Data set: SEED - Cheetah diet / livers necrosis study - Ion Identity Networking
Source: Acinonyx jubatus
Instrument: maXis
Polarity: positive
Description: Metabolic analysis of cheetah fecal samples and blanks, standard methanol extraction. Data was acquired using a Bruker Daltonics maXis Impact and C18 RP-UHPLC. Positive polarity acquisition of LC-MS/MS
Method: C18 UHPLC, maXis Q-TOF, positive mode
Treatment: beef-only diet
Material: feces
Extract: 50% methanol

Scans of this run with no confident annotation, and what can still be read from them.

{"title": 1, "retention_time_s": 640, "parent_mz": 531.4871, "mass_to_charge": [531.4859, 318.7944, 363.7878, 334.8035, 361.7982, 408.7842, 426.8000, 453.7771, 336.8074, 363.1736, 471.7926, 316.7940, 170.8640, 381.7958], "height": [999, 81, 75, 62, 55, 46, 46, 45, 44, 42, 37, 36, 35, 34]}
Tentative composition C32H64N2NaO2+. Another ion of the same compound would help confirm this.

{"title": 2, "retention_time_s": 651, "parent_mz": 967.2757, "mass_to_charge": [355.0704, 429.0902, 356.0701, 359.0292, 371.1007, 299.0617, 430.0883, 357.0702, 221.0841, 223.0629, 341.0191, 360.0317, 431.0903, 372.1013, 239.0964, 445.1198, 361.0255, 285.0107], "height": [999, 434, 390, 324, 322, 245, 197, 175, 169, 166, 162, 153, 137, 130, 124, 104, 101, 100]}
Likely siloxane background ion. (p = 0.95)

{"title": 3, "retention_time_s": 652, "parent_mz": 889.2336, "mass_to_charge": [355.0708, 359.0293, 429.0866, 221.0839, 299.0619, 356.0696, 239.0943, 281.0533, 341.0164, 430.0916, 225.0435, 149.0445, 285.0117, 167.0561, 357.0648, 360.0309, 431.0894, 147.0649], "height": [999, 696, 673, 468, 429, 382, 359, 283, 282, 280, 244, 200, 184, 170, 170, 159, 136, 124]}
Low-mass fragments fit 167.0561 C6H7N4O2+, 147.0649 C6H11O4+.

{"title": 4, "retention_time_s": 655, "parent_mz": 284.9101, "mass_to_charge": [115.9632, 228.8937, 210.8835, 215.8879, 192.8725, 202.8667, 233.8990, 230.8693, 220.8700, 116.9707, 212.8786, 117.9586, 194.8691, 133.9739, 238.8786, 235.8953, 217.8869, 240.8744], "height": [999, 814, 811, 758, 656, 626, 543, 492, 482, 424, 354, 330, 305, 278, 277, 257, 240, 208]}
Likely inorganic or metal-containing ion. (p = 0.80)

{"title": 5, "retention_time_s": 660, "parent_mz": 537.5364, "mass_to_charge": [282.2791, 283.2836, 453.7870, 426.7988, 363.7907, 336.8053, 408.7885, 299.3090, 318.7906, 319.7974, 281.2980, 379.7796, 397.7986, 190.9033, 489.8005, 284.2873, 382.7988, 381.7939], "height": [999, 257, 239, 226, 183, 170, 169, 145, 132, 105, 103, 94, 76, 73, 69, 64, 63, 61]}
Tentatively N-[2-(hexadecanoylamino)ethyl]hexadecanamide, CCCCCCCCCCCCCCCC(=O)NCCNC(=O)CCCCCCCCCCCCCCC or a related isomer (C34H68N2O2, [M+H]+). Some main peaks are unassigned, so the spectrum may be mixed.

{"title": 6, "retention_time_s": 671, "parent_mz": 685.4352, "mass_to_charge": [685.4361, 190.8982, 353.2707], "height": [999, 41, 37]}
The ion is C42H63NaO4P+. Another ion of the same compound would help confirm this.

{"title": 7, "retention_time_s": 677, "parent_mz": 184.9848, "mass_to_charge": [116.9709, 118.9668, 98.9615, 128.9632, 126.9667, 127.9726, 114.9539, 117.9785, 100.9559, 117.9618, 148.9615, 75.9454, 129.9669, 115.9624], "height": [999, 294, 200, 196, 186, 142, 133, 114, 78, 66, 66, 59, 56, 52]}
Likely inorganic or metal-containing ion. (p = 0.80)

{"title": 8, "retention_time_s": 688, "parent_mz": 537.5355, "mass_to_charge": [282.2791, 283.2828, 299.3058, 281.2950, 300.3081, 284.2865, 537.5369], "height": [999, 208, 180, 163, 39, 24, 24], "ion": ["C18H36NO+", "", "C18H39N2O+", "C18H37N2+", "", "", "C34H69N2O2+ (precursor)"]}
Tentatively N-[2-(hexadecanoylamino)ethyl]hexadecanamide, CCCCCCCCCCCCCCCC(=O)NCCNC(=O)CCCCCCCCCCCCCCC or a related isomer (C34H68N2O2, [M+H]+). (p = 0.68).
Candidates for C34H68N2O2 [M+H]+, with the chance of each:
  0.68 N-[2-(hexadecanoylamino)ethyl]hexadecanamide, CCCCCCCCCCCCCCCC(=O)NCCNC(=O)CCCCCCCCCCCCCCC
  0.32 not listed

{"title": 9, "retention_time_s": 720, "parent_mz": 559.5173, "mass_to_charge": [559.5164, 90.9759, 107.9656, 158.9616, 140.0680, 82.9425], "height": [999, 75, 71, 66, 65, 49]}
Likely inorganic or metal-containing ion. (p = 0.65)

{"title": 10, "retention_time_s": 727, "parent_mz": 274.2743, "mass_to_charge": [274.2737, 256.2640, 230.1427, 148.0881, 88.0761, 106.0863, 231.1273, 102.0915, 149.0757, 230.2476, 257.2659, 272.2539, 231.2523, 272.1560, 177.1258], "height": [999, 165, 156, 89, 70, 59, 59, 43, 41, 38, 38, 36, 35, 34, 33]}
The ion is C16H36NO2+.

{"title": 11, "retention_time_s": 728, "parent_mz": 166.0976, "mass_to_charge": [124.0864, 148.0862, 136.0867, 123.0905, 107.0593, 83.0610, 125.0859, 106.0677, 110.0800, 136.1125, 79.0567, 66.0332, 164.1165, 109.0767, 121.0653, 93.0568, 147.0935, 122.0705], "height": [999, 216, 169, 155, 132, 122, 103, 82, 71, 67, 63, 62, 57, 52, 49, 47, 42, 42], "ion": ["C6H10N3+ (loss of C2H2O)", "C8H10N3+ (loss of H2O)", "C7H10N3+ (loss of CH2O)", "C7H11N2+ (loss of HNCO)", "C6H7N2+ (loss of C2H5NO)", "C4H7N2+ (loss of C4H5NO)", "", "", "", "", "", "C4H4N+", "", "", "", "", "", "C6H8N3+ (loss of C2H4O)"]}
Ion C8H12N3O+, likely [M+H]+ of C8H11N3O; structure open. This scan alone may not settle the call. (p = 0.82)

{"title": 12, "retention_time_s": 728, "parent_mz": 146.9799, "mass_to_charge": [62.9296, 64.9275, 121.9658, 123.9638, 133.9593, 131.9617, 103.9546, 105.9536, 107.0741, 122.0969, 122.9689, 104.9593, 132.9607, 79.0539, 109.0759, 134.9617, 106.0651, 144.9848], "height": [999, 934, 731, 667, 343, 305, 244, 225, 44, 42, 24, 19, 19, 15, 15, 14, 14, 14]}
Likely inorganic or metal-containing ion. (p = 0.80)

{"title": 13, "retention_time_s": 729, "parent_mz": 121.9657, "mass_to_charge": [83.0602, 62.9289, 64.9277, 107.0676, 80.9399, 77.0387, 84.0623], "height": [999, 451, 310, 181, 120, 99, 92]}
Likely inorganic or metal-containing ion. This scan alone may not settle the call. (p = 0.78)

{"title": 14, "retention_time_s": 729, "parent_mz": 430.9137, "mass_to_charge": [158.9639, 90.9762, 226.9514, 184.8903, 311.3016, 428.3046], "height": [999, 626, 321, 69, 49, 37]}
Reads as salt cluster ion (C6H6O12Na7+). (p = 0.84)

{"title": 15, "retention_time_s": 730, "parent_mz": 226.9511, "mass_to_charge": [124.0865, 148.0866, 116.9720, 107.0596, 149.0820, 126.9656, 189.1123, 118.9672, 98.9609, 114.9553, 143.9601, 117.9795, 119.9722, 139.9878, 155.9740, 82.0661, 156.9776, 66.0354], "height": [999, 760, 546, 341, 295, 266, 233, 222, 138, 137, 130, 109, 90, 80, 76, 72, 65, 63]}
Likely inorganic or metal-containing ion. This scan alone may not settle the call. (p = 0.78)
